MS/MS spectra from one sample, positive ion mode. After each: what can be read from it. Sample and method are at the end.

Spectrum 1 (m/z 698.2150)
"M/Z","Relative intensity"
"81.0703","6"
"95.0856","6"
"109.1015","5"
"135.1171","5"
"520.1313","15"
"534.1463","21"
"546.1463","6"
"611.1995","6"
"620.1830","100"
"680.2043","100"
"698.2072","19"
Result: Mass differences fit H2O to 680.2043. Small ions: 109.1015 C8H13+, 95.0856 C7H11+. Tentative formulas, best first: C31H37N3NaO14+ (score 0.19, explains 90%). Elutes at 21.0 min.

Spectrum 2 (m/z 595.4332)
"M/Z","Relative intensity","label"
"299.1979","13","C18H28NaO2+"
"301.2136","8","C18H30NaO2+"
"317.2079","100","C18H30NaO3+"
"319.2237","73","C18H32NaO3+"
Result: Ion C36H60NaO5+, likely [M+Na]+ of C36H60O5; structure open. (p = 0.82). Elutes at 21.0 min.

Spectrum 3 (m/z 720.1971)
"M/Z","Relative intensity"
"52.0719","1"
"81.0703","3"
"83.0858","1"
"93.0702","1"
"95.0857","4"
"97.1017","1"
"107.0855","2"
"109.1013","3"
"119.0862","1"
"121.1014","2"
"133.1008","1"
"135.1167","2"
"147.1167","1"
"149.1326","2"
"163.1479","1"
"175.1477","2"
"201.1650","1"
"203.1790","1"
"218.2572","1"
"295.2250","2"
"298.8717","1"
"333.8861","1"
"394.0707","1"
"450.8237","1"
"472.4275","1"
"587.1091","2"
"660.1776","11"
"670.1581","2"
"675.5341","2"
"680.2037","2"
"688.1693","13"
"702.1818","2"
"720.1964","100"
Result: Mass differences fit C2H4O2 to 660.1776. Small ions: 163.1479 C12H19+, 149.1326 C11H17+, 147.1167 C11H15+, 135.1167 C10H15+, 133.1008 C10H13+, 121.1014 C9H13+, 109.1013 C8H13+, 107.0855 C8H11+, 95.0857 C7H11+, 93.0702 C7H9+, 83.0858 C6H11+. Elutes at 21.0 min.

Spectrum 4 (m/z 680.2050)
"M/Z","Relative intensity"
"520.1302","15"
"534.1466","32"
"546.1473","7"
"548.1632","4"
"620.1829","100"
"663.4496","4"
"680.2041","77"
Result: Mass differences fit C2H4O2 to 620.1829, C6H10O4 to 534.1466. Tentative formulas, best first: C31H35N3NaO13+ (score 0.16, explains 65%). Elutes at 21.0 min.

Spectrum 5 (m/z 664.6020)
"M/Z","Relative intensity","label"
"68.0291","17",""
"69.0704","22","C5H9+"
"81.0703","100","C6H9+"
"83.0858","20","C6H11+"
"93.0702","17","C7H9+"
"95.0859","77","C7H11+"
"105.0699","15","C8H9+"
"107.0857","38","C8H11+"
"109.1012","52","C8H13+"
"119.0855","21","C9H11+"
"121.1012","47","C9H13+"
"123.1168","32","C9H15+"
"133.1010","23","C10H13+"
"135.1166","32","C10H15+"
"137.1322","19","C10H17+"
"145.1011","13","C11H13+"
"147.1164","26","C11H15+"
"149.1323","32","C11H17+"
"159.1167","17","C12H15+"
"161.1319","24","C12H17+"
"163.1481","25","C12H19+"
"173.1322","16","C13H17+"
"175.1483","22","C13H19+"
"177.1637","14","C13H21+"
"187.1479","15","C14H19+"
"189.1641","14","C14H21+"
"199.1482","11","C15H19+"
"203.1792","12","C15H23+"
"215.1794","13","C16H23+"
"217.1952","15","C16H25+"
"439.2032","14",""
"495.2643","17",""
"496.2678","57",""
"552.3296","19",""
"608.3962","28",""
"611.5518","17",""
Result: Ion C45H78NO2+, likely [M+NH4]+ of C45H74O2; structure open. This scan alone may not settle the call. (p = 0.84). Elutes at 21.2 min.
Chance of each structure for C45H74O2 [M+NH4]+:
0.04 CC(C)=CCCC(C)=CCCC(C)=CCCC(C)C(=O)CCC(C)=CCCC(C)=CCCC(C)=CCCC(C)=CCCC(C)=CCO
0.03 CC(=CCCC(C)=CCCC(C)=CCCC(C)=CCCC(C)=CCCC(C)=CCCC(C)=CCCC(C)=CCO)CC=CC(C)(C)O
0.03 CC(C)=CCCC(C)=CCCC(C)=CCCC(C)=CCCC(C)=CCCC(C)=CCCC(C)=CCCC(C)=CCCC1(C)OC1CO
0.03 CC(C)=CCCC(C)=CCCC(C)=CCCC(C)=CCCC(C)=CCCC1(C)OC1CCC(C)=CCCC(C)=CCCC(C)=CCO
0.87 none of these

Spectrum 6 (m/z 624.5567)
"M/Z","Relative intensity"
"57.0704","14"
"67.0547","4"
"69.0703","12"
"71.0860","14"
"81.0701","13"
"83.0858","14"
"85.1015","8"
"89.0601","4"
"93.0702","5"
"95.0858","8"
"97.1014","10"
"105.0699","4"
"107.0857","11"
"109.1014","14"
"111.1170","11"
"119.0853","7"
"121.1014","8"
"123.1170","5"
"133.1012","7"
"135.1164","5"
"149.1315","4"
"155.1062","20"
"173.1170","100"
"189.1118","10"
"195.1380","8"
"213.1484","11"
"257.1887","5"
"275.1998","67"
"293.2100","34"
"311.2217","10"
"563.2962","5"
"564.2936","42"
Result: Small ions: 173.1170 C9H17O3+, 155.1062 C9H15O2+, 135.1164 C10H15+, 133.1012 C10H13+, 121.1014 C9H13+, 119.0853 C9H11+, 111.1170 C8H15+, 109.1014 C8H13+, 107.0857 C8H11+, 97.1014 C7H13+, 95.0858 C7H11+, 93.0702 C7H9+, 85.1015 C6H13+, 83.0858 C6H11+, 81.0701 C6H9+. Elutes at 21.2 min.

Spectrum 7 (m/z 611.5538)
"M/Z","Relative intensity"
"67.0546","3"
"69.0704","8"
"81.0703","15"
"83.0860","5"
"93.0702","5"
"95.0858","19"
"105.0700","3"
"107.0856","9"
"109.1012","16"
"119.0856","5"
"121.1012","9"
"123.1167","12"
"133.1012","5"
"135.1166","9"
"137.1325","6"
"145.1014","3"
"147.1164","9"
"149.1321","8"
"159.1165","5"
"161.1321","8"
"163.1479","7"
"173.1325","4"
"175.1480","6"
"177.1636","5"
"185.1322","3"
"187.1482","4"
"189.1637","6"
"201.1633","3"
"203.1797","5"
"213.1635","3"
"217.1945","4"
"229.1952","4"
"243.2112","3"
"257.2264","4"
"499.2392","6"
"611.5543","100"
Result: Small ions: 173.1325 C13H17+, 163.1479 C12H19+, 161.1321 C12H17+, 159.1165 C12H15+, 149.1321 C11H17+, 147.1164 C11H15+, 145.1014 C11H13+, 137.1325 C10H17+, 135.1166 C10H15+, 133.1012 C10H13+, 123.1167 C9H15+, 121.1012 C9H13+, 119.0856 C9H11+, 109.1012 C8H13+, 107.0856 C8H11+, 105.0700 C8H9+, 95.0858 C7H11+, 93.0702 C7H9+, 67.0546 C5H7+. Elutes at 21.2 min.

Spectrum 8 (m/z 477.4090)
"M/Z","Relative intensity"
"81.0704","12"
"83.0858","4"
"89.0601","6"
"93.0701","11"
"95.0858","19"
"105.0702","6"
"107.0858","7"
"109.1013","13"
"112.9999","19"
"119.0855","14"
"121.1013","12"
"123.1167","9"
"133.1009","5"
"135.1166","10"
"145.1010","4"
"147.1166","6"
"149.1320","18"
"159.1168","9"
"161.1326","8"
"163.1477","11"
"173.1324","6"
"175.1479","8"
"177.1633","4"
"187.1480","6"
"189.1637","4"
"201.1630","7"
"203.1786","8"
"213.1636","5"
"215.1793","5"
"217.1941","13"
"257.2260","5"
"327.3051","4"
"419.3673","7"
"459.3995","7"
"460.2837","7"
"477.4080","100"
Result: Mass differences fit H2O to 459.3995. Small ions: 173.1324 C13H17+, 163.1477 C12H19+, 161.1326 C12H17+, 159.1168 C12H15+, 149.1320 C11H17+, 147.1166 C11H15+, 145.1010 C11H13+, 135.1166 C10H15+, 133.1009 C10H13+, 123.1167 C9H15+, 121.1013 C9H13+, 119.0855 C9H11+, 109.1013 C8H13+, 107.0858 C8H11+, 105.0702 C8H9+, 95.0858 C7H11+, 93.0701 C7H9+, 89.0601 C4H9O2+, 83.0858 C6H11+. Commonly read as 89.0601 (polyethylene glycol unit), though other structures fit. Elutes at 21.5 min.

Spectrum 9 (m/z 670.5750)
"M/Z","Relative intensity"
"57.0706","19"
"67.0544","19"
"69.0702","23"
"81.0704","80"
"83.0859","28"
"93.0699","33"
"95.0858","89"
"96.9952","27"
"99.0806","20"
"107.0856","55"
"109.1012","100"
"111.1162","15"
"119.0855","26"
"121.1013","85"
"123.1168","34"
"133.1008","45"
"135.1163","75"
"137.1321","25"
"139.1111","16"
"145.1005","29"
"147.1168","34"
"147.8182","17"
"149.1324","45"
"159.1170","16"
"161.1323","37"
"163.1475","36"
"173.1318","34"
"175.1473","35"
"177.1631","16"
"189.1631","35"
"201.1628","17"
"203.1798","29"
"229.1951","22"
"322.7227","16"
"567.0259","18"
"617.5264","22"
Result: Small ions: 161.1323 C12H17+, 159.1170 C12H15+, 149.1324 C11H17+, 147.1168 C11H15+, 139.1111 C9H15O+, 137.1321 C10H17+, 135.1163 C10H15+, 133.1008 C10H13+, 123.1168 C9H15+, 121.1013 C9H13+, 119.0855 C9H11+, 109.1012 C8H13+, 107.0856 C8H11+, 99.0806 C6H11O+, 95.0858 C7H11+, 93.0699 C7H9+, 83.0859 C6H11+, 69.0702 C5H9+, 67.0544 C5H7+. Tentative formulas, best first: C43H76NO4+ (score 0.48, explains 72%). Elutes at 21.6 min.

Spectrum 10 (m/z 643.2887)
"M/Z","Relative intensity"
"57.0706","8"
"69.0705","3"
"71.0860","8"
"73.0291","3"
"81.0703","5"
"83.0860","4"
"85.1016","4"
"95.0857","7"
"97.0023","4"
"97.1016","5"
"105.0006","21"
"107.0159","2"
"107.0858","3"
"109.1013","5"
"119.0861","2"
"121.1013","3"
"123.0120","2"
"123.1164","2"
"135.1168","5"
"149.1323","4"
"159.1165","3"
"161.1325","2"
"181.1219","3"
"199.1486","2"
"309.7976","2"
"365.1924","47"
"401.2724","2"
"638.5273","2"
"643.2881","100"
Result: Small ions: 159.1165 C12H15+, 149.1323 C11H17+, 135.1168 C10H15+, 121.1013 C9H13+, 109.1013 C8H13+, 107.0858 C8H11+, 95.0857 C7H11+. Tentative formulas, best first: C30H47N2O11S+ (score 0.16, explains 57%). Elutes at 21.7 min.

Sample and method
Organism or sample type: Solanum swartzianum
MS platform: Q Exactive Plus
Preparation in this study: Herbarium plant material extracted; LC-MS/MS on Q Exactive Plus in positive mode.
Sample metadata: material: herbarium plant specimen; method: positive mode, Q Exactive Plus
Dataset: RFA Herbarium Solanum samples 2018
